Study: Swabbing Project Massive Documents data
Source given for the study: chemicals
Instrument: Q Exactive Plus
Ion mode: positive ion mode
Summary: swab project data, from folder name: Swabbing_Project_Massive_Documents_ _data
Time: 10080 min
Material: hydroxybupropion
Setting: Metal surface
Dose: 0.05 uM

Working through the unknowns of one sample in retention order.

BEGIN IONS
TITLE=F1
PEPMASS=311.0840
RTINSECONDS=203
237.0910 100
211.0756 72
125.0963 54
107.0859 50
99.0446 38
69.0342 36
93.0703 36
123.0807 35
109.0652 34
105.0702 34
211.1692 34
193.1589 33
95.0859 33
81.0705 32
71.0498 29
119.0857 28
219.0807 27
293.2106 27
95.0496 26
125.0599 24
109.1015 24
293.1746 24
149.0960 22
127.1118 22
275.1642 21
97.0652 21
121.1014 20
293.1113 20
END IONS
Formula candidates: C19H16ClO2+, score 0.39; C18H16O3P+, score 0.38. By mass alone: 119.0857 C9H11+, 109.1015 C8H13+, 107.0859 C8H11+, 105.0702 C8H9+, 95.0859 C7H11+, 93.0703 C7H9+, 81.0705 C6H9+, 71.0498 C4H7O+, 69.0342 C4H5O+.

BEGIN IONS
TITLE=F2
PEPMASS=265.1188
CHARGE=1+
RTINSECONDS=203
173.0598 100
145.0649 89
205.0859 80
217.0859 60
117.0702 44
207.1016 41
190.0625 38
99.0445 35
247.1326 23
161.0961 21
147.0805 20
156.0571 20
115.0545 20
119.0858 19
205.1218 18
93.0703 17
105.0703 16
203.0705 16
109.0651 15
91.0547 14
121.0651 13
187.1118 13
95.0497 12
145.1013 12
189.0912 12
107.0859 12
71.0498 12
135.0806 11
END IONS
Tentative composition C13H17N2O4+. (p = 0.60).
Assigned peaks: 207.1016 = C12H15O3+ (CH2N2O lost); 205.0859 = C12H13O3+ (CH4N2O lost); 203.0705 = C12H11O3+ (CH6N2O lost); 190.0625 = C11H10O3+•; 189.0912 = C12H13O2+ (CH4N2O2 lost); 173.0598 = C11H9O2+ (C2H8N2O2 lost); 161.0961 = C11H13O+; 156.0571 = C11H8O+•; 147.0805 = C10H11O+; 145.1013 = C11H13+; 145.0649 = C10H9O+; 135.0806 = C9H11O+; 121.0651 = C8H9O+; 119.0858 = C9H11+; 117.0702 = C9H9+; 115.0545 = C9H7+; 109.0651 = C7H9O+; 107.0859 = C8H11+; 105.0703 = C8H9+; 99.0445 = C5H7O2+; 95.0497 = C6H7O+; 93.0703 = C7H9+; 91.0547 = C7H7+; 71.0498 = C4H7O+

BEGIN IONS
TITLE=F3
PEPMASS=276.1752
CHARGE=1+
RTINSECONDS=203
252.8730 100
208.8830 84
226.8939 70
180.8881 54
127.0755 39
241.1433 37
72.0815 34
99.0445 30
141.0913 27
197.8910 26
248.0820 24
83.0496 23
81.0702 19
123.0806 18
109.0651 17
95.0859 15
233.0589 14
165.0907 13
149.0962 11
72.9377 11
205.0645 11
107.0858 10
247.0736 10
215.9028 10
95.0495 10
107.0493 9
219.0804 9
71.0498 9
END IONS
By mass alone: 95.0859 C7H11+, 81.0702 C6H9+, 72.0815 C4H10N+, 71.0498 C4H7O+.
